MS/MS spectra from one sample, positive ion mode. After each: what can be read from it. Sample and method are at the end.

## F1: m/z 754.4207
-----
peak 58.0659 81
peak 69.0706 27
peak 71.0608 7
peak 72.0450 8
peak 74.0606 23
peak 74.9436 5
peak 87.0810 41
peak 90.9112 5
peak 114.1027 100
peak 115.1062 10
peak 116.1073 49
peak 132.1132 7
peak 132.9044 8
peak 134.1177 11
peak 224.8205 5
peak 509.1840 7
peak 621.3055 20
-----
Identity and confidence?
By mass alone: 134.1177 C6H16NO2+, 132.1132 C5H14N3O+, 116.1073 C6H14NO+, 114.1027 C5H12N3+, 87.0810 C5H11O+, 74.0606 C3H8NO+, 72.0450 C3H6NO+, 71.0608 C3H7N2+. No formula scored well. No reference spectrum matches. Eluted at 7.0 min.

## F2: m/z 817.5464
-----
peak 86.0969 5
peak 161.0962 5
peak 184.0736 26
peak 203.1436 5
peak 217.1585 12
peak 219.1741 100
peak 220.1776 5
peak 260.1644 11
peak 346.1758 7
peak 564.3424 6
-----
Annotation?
Ion C48H73N4O7+, likely [M+NH4]+ of C48H69N3O7; structure open. Class: Benzene and substituted derivatives. Eluted at 8.3 min.
Structure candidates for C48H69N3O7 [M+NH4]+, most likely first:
0.06 CC(C)(C)c1cc(Cn2c(=O)n(Cc3cc(C(C)(C)C)c(O)c(C(C)(C)C)c3)c(=O)n(Cc3cc(C(C)(C)C)c(O)c(C(C)(C)CO)c3)c2=O)cc(C(C)(C)C)c1O (in silico)
0.06 CC(C)(C)c1cc(Cn2c(=O)n(Cc3cc(C(C)(C)C)c(O)c(C(C)(C)C)c3)c(=O)n(C(O)c3cc(C(C)(C)C)c(O)c(C(C)(C)C)c3)c2=O)cc(C(C)(C)C)c1O (in silico)
0.88 something else
Peak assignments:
86.0969: C5H12N+
161.0962: C11H13O+
184.0736: C9H12O4+•
203.1436: C14H19O+
217.1585: C15H21O+
219.1741: C15H23O+
260.1644: C16H22NO2+

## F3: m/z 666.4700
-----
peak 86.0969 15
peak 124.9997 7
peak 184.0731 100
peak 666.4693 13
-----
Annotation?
Tentatively the lipid PC 26:0;O (C34H68NO9P, [M+H]+). Eluted at 5.3 min.
Peak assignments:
86.0969: C5H12N+
124.9997: C2H6O4P+
184.0731: C5H15NO4P+
666.4693: C34H69NO9P+ precursor

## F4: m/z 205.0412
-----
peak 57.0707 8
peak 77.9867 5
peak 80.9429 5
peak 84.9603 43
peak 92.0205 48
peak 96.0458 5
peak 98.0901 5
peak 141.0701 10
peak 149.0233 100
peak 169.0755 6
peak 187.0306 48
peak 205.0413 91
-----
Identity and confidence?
Neutral losses: H2O to 187.0306. By mass alone: 141.0701 C11H9+. No formula scored well. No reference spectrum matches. Eluted at 7.0 min.

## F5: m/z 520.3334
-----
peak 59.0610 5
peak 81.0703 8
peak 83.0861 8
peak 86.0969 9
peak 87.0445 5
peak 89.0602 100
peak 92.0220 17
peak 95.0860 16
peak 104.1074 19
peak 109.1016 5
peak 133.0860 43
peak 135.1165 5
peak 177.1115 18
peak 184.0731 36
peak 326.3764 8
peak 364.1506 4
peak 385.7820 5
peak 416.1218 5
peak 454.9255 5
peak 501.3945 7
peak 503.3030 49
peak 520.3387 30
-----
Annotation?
By mass alone: 133.0860 C6H13O3+, 104.1074 C5H14NO+, 95.0860 C7H11+, 89.0602 C4H9O2+, 87.0445 C4H7O2+, 86.0969 C5H12N+, 83.0861 C6H11+, 81.0703 C6H9+, 59.0610 C2H7N2+. Often a marker: 133.0860 (polyethylene glycol unit), 104.1074 (choline), 89.0602 (polyethylene glycol unit); isomers are possible. No formula scored well. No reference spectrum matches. Eluted at 6.6 min.

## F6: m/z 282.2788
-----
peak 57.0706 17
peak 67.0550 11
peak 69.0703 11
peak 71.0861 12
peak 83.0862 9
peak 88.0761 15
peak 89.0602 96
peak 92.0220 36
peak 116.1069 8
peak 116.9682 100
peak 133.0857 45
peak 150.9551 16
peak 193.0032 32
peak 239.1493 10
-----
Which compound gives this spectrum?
Ion formula probably C18H36NO+. Much of the strong signal is not assigned to this ion. Eluted at 6.7 min.

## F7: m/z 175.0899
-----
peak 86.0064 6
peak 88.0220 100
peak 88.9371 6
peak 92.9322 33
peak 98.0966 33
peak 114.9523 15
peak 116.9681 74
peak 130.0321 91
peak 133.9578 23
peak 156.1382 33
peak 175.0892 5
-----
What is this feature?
Ion C7H15N2OS+, likely [M+H]+ of C7H14N2OS; structure open. Eluted at 10.3 min.
Structure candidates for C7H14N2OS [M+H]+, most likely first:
0.29 N,N-dimethylmorpholine-4-carbothioamide, CN(C)C(=S)N1CCOCC1
0.71 something else
Peak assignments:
86.0064: C3H4NS+
88.0220: C3H6NS+
98.0966: C6H12N+
130.0321: C5H8NOS+
175.0892: C7H15N2OS+ precursor

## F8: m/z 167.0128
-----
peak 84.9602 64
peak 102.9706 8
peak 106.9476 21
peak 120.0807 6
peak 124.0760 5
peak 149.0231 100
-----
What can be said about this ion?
Reads as inorganic or metal-containing ion. Eluted at 6.3 min.

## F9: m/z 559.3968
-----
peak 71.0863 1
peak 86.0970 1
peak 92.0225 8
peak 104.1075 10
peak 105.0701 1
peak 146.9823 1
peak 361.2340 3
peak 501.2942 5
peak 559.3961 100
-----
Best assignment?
By mass alone: 105.0701 C8H9+, 104.1075 C5H14NO+, 86.0970 C5H12N+. Often a marker: 104.1075 (choline); isomers are possible. No formula scored well. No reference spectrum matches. Eluted at 5.2 min.

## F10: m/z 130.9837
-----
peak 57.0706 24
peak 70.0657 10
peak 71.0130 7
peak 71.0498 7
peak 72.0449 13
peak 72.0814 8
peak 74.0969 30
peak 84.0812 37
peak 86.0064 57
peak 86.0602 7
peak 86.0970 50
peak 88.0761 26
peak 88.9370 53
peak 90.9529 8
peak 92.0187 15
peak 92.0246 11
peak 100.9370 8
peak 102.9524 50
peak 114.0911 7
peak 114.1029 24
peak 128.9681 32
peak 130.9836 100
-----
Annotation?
Neutral losses: C2H4 to 102.9524, C3H6 to 88.9370. No formula scored well. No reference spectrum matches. Eluted at 5.9 min.

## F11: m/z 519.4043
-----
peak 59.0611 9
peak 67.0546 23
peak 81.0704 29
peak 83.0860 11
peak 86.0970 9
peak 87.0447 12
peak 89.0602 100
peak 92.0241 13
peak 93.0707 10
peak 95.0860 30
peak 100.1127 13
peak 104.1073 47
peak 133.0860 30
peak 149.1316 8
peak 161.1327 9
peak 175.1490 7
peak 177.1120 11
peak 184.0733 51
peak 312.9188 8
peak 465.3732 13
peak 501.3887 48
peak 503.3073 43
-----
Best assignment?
Neutral losses: 3 H2O to 465.3732. By mass alone: 161.1327 C12H17+, 133.0860 C6H13O3+, 104.1073 C5H14NO+, 100.1127 C6H14N+, 95.0860 C7H11+, 92.0241 C4H2N3+, 89.0602 C4H9O2+, 87.0447 C4H7O2+, 86.0970 C5H12N+, 83.0860 C6H11+, 81.0704 C6H9+, 67.0546 C5H7+. Often a marker: 133.0860 (polyethylene glycol unit), 104.1073 (choline), 89.0602 (polyethylene glycol unit); isomers are possible. No formula scored well. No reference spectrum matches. Eluted at 6.2 min.

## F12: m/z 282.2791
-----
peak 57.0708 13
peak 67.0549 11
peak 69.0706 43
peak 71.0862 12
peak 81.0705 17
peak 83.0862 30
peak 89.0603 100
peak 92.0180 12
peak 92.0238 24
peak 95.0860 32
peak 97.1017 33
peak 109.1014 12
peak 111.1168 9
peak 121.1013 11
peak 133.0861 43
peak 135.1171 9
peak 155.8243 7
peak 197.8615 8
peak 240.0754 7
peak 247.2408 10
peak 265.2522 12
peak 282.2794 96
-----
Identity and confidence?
Ion formula C18H36NO+; adduct and structure open. Class: Fatty Acyls. Eluted at 7.9 min.
Peak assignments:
57.0708: C4H9+
67.0549: C5H7+
69.0706: C5H9+
71.0862: C5H11+
81.0705: C6H9+
83.0862: C6H11+
95.0860: C7H11+
97.1017: C7H13+
109.1014: C8H13+
111.1168: C8H15+
121.1013: C9H13+
135.1171: C10H15+
282.2794: C18H36NO+ precursor

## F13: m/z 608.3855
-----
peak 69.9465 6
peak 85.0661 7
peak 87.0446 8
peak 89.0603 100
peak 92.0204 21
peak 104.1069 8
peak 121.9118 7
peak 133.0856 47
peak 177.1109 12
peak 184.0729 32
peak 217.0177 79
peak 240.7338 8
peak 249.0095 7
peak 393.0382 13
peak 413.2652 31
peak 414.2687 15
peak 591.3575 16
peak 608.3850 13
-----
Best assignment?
By mass alone: 104.1069 C5H14NO+, 89.0603 C4H9O2+, 87.0446 C4H7O2+. Often a marker: 89.0603 (polyethylene glycol unit); isomers are possible. No formula scored well. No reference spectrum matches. Eluted at 10.3 min.

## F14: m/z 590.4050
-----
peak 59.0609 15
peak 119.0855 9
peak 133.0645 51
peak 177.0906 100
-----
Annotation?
By mass alone: 119.0855 C9H11+, 59.0609 C2H7N2+. No formula scored well. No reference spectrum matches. Eluted at 5.5 min.

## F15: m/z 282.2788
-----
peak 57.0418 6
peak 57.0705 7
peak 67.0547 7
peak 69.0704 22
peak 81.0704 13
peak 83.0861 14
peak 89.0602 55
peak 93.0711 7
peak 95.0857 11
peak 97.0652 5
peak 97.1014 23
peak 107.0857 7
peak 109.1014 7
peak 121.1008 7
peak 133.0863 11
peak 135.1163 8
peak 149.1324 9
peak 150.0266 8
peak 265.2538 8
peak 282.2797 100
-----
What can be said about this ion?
Ion formula C18H36NO+; adduct and structure open. Class: Fatty Acyls. Eluted at 10.3 min.
Peak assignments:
57.0705: C4H9+
67.0547: C5H7+
69.0704: C5H9+
81.0704: C6H9+
83.0861: C6H11+
93.0711: C7H9+
95.0857: C7H11+
97.0652: C6H9O+
97.1014: C7H13+
107.0857: C8H11+
109.1014: C8H13+
121.1008: C9H13+
135.1163: C10H15+
149.1324: C11H17+
265.2538: C18H33O+
282.2797: C18H36NO+ precursor

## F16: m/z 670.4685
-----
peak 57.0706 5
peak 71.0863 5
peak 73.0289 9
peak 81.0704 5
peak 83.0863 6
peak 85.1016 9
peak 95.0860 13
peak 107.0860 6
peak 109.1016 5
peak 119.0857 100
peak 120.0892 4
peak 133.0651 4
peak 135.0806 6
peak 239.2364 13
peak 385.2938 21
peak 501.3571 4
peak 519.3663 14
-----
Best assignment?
Ion C40H64NO7+, likely [M+NH4]+ of C40H60O7; structure open. Eluted at 8.8 min.
Peak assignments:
57.0706: C4H9+
71.0863: C5H11+
73.0289: C3H5O2+
81.0704: C6H9+
83.0863: C6H11+
85.1016: C6H13+
95.0860: C7H11+
107.0860: C8H11+
109.1016: C8H13+
119.0857: C9H11+
133.0651: C9H9O+
135.0806: C9H11O+

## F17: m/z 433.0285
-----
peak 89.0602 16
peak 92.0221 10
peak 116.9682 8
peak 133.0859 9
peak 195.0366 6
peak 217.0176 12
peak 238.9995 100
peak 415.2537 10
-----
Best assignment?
By mass alone: 133.0859 C6H13O3+, 89.0602 C4H9O2+. Often a marker: 89.0602 (polyethylene glycol unit); isomers are possible. No formula scored well. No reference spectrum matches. Eluted at 5.3 min.

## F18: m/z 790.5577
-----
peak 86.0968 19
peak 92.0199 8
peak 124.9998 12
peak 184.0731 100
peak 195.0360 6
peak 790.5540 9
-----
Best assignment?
Tentatively the lipid PC 34:2;O2 (C42H80NO10P, [M+H]+). Eluted at 6.0 min.
Peak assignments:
86.0968: C5H12N+
124.9998: C2H6O4P+
184.0731: C5H15NO4P+
790.5540: C42H81NO10P+ precursor

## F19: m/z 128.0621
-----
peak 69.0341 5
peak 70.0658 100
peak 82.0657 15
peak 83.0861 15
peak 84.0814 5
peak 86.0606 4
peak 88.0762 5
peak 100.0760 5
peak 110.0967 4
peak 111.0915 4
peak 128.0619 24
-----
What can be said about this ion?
No formula scored well. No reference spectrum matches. Eluted at 8.7 min.

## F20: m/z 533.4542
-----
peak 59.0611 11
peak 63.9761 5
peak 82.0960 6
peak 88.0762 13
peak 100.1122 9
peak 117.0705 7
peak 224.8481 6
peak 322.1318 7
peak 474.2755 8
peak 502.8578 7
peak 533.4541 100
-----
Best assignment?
Ion formula C32H62NaO4+; adduct and structure open. Another ion of the same compound would help confirm this. Eluted at 10.5 min.

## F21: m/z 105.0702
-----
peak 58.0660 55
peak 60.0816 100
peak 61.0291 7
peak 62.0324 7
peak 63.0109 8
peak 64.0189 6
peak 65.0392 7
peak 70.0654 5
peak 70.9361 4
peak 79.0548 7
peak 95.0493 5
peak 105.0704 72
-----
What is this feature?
Ion formula probably C8H9+. Eluted at 8.7 min.

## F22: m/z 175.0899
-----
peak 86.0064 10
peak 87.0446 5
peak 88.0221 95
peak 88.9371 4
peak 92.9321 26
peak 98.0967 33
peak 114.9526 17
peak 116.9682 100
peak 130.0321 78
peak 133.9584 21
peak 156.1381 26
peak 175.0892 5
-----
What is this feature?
Ion C7H15N2OS+, likely [M+H]+ of C7H14N2OS; structure open. Eluted at 7.5 min.
Structure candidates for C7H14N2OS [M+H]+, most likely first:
0.29 N,N-dimethylmorpholine-4-carbothioamide, CN(C)C(=S)N1CCOCC1
0.71 something else
Peak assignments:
86.0064: C3H4NS+
88.0221: C3H6NS+
98.0967: C6H12N+
130.0321: C5H8NOS+
175.0892: C7H15N2OS+ precursor

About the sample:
Acquired on: Q-Exactive MS
Study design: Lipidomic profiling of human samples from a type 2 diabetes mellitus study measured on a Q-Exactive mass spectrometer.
Run type: pooled QC
Data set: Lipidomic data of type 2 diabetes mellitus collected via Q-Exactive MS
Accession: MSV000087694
